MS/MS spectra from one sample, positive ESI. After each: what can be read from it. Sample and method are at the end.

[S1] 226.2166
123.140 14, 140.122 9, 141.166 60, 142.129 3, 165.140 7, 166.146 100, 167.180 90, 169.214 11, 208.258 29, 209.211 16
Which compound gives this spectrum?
Best ion formula, uncertain: C14H28NO+. This scan alone may not settle the call. Elutes at 26.9 min.

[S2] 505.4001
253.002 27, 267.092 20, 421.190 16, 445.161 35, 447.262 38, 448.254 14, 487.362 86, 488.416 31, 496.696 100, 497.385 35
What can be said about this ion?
Best ion formula, uncertain: C30H53N2O4+. This scan alone may not settle the call. Elutes at 26.9 min.

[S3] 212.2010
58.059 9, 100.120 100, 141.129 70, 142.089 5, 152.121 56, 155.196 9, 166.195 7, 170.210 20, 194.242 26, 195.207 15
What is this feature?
Best ion formula, uncertain: C13H26NO+. Elutes at 27.0 min.

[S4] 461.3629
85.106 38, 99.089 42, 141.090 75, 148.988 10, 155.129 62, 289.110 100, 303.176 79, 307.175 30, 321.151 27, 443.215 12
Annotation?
Best ion formula, uncertain: C29H49O4+. This scan alone may not settle the call. Some main peaks are unassigned, so the spectrum may be mixed. Elutes at 26.5 min.

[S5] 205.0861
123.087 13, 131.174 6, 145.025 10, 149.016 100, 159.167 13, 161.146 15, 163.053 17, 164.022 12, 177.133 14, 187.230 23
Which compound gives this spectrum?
Best ion formula, uncertain: C12H13O3+. This scan alone may not settle the call. Some main peaks are unassigned, so the spectrum may be mixed. Elutes at 26.1 min.

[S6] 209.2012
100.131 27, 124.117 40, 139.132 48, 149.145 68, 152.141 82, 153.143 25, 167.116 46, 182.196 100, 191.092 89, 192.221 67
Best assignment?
The ion is C13H25N2+. This scan alone may not settle the call. Elutes at 26.4 min.

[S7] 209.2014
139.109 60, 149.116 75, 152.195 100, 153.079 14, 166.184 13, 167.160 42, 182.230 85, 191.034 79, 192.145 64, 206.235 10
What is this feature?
Best ion formula, uncertain: C13H25N2+. This scan alone may not settle the call. Elutes at 27.3 min.

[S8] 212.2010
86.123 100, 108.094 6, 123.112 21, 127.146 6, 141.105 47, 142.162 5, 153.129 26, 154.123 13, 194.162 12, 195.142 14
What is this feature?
Best ion formula, uncertain: C13H26NO+. Some main peaks are unassigned, so the spectrum may be mixed. Elutes at 26.3 min.

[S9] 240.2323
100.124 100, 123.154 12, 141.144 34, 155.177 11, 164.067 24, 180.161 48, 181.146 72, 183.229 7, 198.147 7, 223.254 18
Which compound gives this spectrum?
Best ion formula, uncertain: C15H30NO+. Elutes at 27.0 min.

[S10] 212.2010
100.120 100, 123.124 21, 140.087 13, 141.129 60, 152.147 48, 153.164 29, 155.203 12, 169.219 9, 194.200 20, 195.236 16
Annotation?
Best ion formula, uncertain: C13H26NO+. This scan alone may not settle the call. Elutes at 27.3 min.

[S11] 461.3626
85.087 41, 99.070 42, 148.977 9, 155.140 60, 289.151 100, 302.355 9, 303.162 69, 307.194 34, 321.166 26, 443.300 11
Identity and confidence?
Best ion formula, uncertain: C29H49O4+. Another ion of the same compound would help confirm this. Some main peaks are unassigned, so the spectrum may be mixed. Elutes at 26.3 min.

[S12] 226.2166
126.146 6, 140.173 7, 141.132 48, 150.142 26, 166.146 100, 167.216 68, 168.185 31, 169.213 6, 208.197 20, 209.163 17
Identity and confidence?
Best ion formula, uncertain: C14H28NO+. This scan alone may not settle the call. Elutes at 26.7 min.

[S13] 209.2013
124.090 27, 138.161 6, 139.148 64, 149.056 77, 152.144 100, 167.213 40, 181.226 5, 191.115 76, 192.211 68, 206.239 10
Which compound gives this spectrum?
Likely formula C13H24N2 ([M+H]+, ion C13H25N2+). Elutes at 26.7 min.

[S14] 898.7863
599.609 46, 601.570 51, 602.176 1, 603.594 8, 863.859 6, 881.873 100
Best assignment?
Best ion formula, uncertain: C57H104NO6+. This scan alone may not settle the call. Some main peaks are unassigned, so the spectrum may be mixed. Elutes at 27.2 min.

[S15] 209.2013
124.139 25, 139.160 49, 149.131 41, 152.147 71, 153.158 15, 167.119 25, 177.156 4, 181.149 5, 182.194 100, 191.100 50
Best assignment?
The ion is C13H25N2+. This scan alone may not settle the call. Some main peaks are unassigned, so the spectrum may be mixed. Elutes at 27.1 min.

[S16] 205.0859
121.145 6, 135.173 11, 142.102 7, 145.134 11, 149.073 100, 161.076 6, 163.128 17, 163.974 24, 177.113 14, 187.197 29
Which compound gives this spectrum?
The ion is C12H13O3+. This scan alone may not settle the call. Some main peaks are unassigned, so the spectrum may be mixed. Elutes at 26.6 min.

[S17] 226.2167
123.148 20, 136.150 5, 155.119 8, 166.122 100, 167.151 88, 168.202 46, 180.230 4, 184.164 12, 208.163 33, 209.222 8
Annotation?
Best ion formula, uncertain: C14H28NO+. This scan alone may not settle the call. Elutes at 26.2 min.

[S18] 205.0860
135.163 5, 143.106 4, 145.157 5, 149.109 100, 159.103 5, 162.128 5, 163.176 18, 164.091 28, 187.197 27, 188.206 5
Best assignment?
The ion is C12H13O3+. This scan alone may not settle the call. Some main peaks are unassigned, so the spectrum may be mixed. Elutes at 25.9 min.

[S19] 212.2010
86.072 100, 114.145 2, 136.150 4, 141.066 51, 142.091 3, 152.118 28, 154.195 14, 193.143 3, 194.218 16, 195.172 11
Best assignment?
No confident match or formula. Elutes at 26.1 min.

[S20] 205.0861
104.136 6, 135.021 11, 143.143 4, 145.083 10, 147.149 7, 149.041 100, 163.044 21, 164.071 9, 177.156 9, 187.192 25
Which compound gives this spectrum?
The ion is C12H13O3+. This scan alone may not settle the call. Some main peaks are unassigned, so the spectrum may be mixed. Elutes at 27.4 min.

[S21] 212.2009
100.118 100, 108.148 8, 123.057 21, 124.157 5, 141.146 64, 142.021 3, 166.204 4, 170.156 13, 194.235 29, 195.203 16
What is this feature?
Best ion formula, uncertain: C13H26NO+. This scan alone may not settle the call. Elutes at 26.4 min.

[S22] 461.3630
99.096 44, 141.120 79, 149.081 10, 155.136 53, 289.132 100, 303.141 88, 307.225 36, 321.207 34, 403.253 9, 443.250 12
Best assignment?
Best ion formula, uncertain: C29H49O4+. Another ion of the same compound would help confirm this. Some main peaks are unassigned, so the spectrum may be mixed. Elutes at 26.1 min.

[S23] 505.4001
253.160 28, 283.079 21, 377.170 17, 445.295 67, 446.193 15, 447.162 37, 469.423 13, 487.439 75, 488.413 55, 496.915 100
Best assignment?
Best ion formula, uncertain: C30H53N2O4+. This scan alone may not settle the call. Elutes at 26.0 min.

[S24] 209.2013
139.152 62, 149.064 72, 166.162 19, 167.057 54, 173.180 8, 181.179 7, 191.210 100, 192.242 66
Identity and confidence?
The ion is C13H25N2+. This scan alone may not settle the call. Elutes at 26.1 min.

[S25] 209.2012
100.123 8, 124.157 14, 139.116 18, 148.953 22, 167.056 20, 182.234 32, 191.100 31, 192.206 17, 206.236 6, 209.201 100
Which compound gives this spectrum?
Best ion formula, uncertain: C13H25N2+. This scan alone may not settle the call. Elutes at 26.6 min.

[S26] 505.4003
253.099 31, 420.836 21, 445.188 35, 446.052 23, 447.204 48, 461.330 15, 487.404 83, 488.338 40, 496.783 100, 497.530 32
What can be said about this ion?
Best ion formula, uncertain: C30H53N2O4+. This scan alone may not settle the call. Elutes at 26.2 min.

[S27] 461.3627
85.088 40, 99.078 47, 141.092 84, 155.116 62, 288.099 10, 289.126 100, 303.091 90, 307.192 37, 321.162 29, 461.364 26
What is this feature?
Best ion formula, uncertain: C29H49O4+. This scan alone may not settle the call. Some main peaks are unassigned, so the spectrum may be mixed. Elutes at 26.9 min.

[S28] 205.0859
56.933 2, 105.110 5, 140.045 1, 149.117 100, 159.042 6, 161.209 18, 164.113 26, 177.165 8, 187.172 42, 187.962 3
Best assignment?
Best ion formula, uncertain: C12H13O3+. This scan alone may not settle the call. Some main peaks are unassigned, so the spectrum may be mixed. Elutes at 27.0 min.

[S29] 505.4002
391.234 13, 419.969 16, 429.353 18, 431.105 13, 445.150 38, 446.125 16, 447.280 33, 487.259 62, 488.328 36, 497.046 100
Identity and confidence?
Best ion formula, uncertain: C30H53N2O4+. This scan alone may not settle the call. Elutes at 26.5 min.

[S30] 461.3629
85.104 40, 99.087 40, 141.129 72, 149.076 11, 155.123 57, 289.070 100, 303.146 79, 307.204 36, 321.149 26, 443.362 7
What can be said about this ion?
Best ion formula, uncertain: C29H49O4+. Another ion of the same compound would help confirm this. Some main peaks are unassigned, so the spectrum may be mixed. Elutes at 27.0 min.

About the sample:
Instrument: LTQ Velos ETD
Study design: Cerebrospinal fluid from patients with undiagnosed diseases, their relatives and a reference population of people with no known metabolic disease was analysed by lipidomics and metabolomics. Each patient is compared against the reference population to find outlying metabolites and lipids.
Method: LC-MS/MS lipidomics, positive mode
Run type: pooled QC
Data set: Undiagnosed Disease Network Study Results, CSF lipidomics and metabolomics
